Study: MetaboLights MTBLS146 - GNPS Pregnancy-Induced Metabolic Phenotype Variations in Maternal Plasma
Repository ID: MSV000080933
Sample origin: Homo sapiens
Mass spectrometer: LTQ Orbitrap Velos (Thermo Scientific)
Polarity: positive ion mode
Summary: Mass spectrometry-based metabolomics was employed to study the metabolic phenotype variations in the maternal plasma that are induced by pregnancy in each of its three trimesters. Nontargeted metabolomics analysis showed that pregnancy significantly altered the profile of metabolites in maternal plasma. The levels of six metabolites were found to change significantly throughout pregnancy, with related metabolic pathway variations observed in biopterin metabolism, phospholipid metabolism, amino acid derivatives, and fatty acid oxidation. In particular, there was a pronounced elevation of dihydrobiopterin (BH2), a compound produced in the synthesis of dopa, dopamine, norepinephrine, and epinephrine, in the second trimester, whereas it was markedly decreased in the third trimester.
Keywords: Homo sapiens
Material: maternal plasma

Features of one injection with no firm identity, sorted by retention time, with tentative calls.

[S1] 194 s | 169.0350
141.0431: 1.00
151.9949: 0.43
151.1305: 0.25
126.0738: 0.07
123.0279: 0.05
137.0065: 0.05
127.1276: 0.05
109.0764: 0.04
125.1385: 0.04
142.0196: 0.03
Ion formula probably C5H5N4O3+. This scan alone may not settle the call.

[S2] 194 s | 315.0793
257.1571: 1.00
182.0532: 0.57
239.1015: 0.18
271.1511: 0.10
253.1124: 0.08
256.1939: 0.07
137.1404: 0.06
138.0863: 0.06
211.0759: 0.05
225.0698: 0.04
Ion formula probably C10H16N2NaO8+. This scan alone may not settle the call. Some main peaks are unassigned, so the spectrum may be mixed.

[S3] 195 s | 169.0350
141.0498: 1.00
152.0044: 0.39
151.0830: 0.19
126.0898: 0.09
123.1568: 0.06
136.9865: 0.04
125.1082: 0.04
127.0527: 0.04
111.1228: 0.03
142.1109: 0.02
Ion formula probably C5H5N4O3+. This scan alone may not settle the call. Some main peaks are unassigned, so the spectrum may be mixed.

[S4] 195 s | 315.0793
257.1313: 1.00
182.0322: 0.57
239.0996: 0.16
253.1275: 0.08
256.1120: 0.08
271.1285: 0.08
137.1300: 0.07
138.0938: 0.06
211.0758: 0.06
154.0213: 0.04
Ion formula probably C10H16N2NaO8+. This scan alone may not settle the call. Some main peaks are unassigned, so the spectrum may be mixed.

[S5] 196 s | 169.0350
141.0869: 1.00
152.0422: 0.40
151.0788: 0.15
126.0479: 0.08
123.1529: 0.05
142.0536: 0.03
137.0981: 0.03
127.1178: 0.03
Ion formula C5H5N4O3+; adduct and structure open. This scan alone may not settle the call. Some main peaks are unassigned, so the spectrum may be mixed.

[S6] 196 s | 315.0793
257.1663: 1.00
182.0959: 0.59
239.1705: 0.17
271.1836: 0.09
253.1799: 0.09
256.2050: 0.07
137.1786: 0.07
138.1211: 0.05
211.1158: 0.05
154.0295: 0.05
Ion formula probably C10H16N2NaO8+. This scan alone may not settle the call. Some main peaks are unassigned, so the spectrum may be mixed.

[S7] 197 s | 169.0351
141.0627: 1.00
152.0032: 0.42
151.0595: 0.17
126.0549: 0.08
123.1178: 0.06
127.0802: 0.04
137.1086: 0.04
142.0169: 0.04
Ion formula probably C5H5N4O3+. This scan alone may not settle the call. Some main peaks are unassigned, so the spectrum may be mixed.

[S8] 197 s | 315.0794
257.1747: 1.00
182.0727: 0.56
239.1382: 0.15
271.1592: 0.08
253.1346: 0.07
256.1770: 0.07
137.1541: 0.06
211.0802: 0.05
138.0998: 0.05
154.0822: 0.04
Ion formula C10H16N2NaO8+; adduct and structure open. This scan alone may not settle the call. Some main peaks are unassigned, so the spectrum may be mixed.
